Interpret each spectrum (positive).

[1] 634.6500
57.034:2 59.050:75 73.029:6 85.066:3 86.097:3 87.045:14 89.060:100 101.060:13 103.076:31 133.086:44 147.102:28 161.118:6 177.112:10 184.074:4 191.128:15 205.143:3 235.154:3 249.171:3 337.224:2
Fragments with one fitting formula: 89.060 C4H9O2+, 87.045 C4H7O2+, 73.029 C3H5O2+, 59.050 C3H7O+. No confident formula. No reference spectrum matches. It comes off at 4.5 min.

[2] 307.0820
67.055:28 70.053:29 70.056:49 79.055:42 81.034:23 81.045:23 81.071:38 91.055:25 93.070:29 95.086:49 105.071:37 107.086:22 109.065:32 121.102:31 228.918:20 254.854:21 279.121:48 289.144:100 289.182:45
Best ion formula, uncertain: C16H11N4O3+. This spectrum alone may not be enough to confirm it. It comes off at 4.5 min.

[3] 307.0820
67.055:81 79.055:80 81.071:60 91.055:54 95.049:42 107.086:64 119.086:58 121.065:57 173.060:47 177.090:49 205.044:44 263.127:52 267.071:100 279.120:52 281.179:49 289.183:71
Best ion formula, uncertain: C16H11N4O3+. This spectrum alone may not be enough to confirm it. It comes off at 4.5 min.

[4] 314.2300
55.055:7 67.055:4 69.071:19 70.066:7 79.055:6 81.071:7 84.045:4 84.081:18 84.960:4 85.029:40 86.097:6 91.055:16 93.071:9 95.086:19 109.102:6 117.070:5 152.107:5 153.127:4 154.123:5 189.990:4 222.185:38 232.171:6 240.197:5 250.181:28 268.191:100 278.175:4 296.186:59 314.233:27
Best ion formula, uncertain: C17H32NO4+. This scan alone may not settle the call. It comes off at 4.5 min.
Assigned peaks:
  m/z 55.055 C4H7+
  m/z 67.055 C5H7+
  m/z 69.071 C5H9+
  m/z 70.066 C4H8N+
  m/z 79.055 C6H7+
  m/z 81.071 C6H9+
  m/z 84.045 C4H6NO+
  m/z 84.081 C5H10N+
  m/z 85.029 C4H5O2+
  m/z 86.097 C5H12N+
  m/z 91.055 C7H7+
  m/z 93.071 C7H9+
  m/z 95.086 C7H11+
  m/z 109.102 C8H13+
  m/z 117.070 C9H9+
  m/z 152.107 C9H14NO+
  m/z 153.127 C10H17O+
  m/z 154.123 C9H16NO+
  m/z 222.185 C14H24NO+ (C3H8O3 lost)
  m/z 232.171 C15H22NO+ (C2H10O3 lost)
  m/z 240.197 C14H26NO2+ (C3H6O2 lost)
  m/z 250.181 C15H24NO2+ (C2H8O2 lost)
  m/z 268.191 C15H26NO3+ (C2H6O lost)
  m/z 314.233 precursor

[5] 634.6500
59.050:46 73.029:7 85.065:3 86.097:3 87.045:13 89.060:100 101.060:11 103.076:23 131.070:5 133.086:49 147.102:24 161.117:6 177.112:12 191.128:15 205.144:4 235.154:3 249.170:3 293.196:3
Fragments with one fitting formula: 89.060 C4H9O2+, 87.045 C4H7O2+, 73.029 C3H5O2+, 59.050 C3H7O+. No confident formula. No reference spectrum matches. It comes off at 4.5 min.

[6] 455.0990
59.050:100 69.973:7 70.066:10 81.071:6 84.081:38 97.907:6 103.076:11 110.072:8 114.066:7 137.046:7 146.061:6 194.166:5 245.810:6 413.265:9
Fragments with one fitting formula: 84.081 C5H10N+, 81.071 C6H9+, 70.066 C4H8N+, 59.050 C3H7O+. No confident formula. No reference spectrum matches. It comes off at 4.5 min.

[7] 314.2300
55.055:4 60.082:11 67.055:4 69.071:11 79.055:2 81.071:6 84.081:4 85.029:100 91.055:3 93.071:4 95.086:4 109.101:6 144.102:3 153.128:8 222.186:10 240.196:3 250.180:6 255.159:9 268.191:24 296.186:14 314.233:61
Best ion formula, uncertain: C17H32NO4+. It comes off at 4.5 min.
Assigned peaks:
  m/z 60.082 C3H10N+
  m/z 69.071 C5H9+
  m/z 81.071 C6H9+
  m/z 85.029 C4H5O2+
  m/z 109.101 C8H13+
  m/z 153.128 C10H17O+
  m/z 222.186 C14H24NO+ (C3H8O3 lost)
  m/z 250.180 C15H24NO2+ (C2H8O2 lost)
  m/z 255.159 C14H23O4+ (C3H9N lost)
  m/z 268.191 C15H26NO3+ (C2H6O lost)
  m/z 314.233 precursor

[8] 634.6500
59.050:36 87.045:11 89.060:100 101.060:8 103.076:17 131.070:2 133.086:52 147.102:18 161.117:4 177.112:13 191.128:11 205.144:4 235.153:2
Fragments with one fitting formula: 89.060 C4H9O2+, 87.045 C4H7O2+, 59.050 C3H7O+. No confident formula. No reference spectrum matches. It comes off at 4.5 min.

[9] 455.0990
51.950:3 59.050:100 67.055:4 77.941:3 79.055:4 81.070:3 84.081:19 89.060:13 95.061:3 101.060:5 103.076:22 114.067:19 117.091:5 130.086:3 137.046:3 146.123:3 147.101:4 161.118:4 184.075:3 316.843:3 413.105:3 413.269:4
Fragments with one fitting formula: 89.060 C4H9O2+, 84.081 C5H10N+, 59.050 C3H7O+. No confident formula. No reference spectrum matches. It comes off at 4.5 min.

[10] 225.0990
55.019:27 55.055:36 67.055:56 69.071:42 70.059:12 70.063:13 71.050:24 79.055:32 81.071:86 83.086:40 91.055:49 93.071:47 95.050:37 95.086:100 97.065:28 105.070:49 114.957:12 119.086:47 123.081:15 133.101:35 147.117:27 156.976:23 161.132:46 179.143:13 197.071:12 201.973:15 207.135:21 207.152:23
Fragments with one fitting formula: 133.101 C10H13+, 119.086 C9H11+, 105.070 C8H9+, 95.086 C7H11+, 93.071 C7H9+, 91.055 C7H7+, 83.086 C6H11+, 81.071 C6H9+, 79.055 C6H7+, 69.071 C5H9+, 67.055 C5H7+, 55.055 C4H7+, 55.019 C3H3O+. Formula candidates: C9H13N4O3+ (score 0.12, explains 78%). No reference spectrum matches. It comes off at 4.5 min.

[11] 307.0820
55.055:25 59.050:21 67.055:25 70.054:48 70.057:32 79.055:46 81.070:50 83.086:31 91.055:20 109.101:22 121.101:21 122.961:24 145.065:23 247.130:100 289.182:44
Best ion formula, uncertain: C16H11N4O3+. This spectrum alone may not be enough to confirm it. It comes off at 4.5 min.

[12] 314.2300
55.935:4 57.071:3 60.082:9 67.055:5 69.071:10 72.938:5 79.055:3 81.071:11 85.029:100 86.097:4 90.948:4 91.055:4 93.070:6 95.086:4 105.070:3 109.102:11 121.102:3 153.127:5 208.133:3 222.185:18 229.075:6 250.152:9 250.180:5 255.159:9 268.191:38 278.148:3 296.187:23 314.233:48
Best ion formula, uncertain: C17H32NO4+. It comes off at 4.5 min.
Assigned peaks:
  m/z 60.082 C3H10N+
  m/z 67.055 C5H7+
  m/z 69.071 C5H9+
  m/z 81.071 C6H9+
  m/z 85.029 C4H5O2+
  m/z 93.070 C7H9+
  m/z 109.102 C8H13+
  m/z 153.127 C10H17O+
  m/z 222.185 C14H24NO+ (C3H8O3 lost)
  m/z 250.180 C15H24NO2+ (C2H8O2 lost)
  m/z 255.159 C14H23O4+ (C3H9N lost)
  m/z 268.191 C15H26NO3+ (C2H6O lost)
  m/z 314.233 precursor

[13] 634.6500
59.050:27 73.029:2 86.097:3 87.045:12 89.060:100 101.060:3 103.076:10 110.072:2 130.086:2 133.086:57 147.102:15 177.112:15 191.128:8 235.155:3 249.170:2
Fragments with one fitting formula: 89.060 C4H9O2+, 87.045 C4H7O2+, 59.050 C3H7O+. No confident formula. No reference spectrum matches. It comes off at 4.6 min.

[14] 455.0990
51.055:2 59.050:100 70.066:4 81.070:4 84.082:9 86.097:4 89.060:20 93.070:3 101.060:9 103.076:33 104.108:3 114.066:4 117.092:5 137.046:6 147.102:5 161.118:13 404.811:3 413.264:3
Fragments with one fitting formula: 89.060 C4H9O2+, 84.082 C5H10N+, 59.050 C3H7O+. No confident formula. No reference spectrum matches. It comes off at 4.6 min.

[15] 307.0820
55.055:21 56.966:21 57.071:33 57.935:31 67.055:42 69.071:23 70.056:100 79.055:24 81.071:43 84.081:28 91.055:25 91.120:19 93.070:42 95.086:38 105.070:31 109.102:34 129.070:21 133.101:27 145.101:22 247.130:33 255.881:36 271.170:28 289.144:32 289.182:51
Best ion formula, uncertain: C16H11N4O3+. This spectrum alone may not be enough to confirm it. It comes off at 4.6 min.

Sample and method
Species: Papio
Mass spectrometer: Q Exactive
Preparation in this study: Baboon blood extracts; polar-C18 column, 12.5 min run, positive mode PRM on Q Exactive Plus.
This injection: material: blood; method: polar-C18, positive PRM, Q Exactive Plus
Project: Massive UTEP BB Pos PRM 04192019
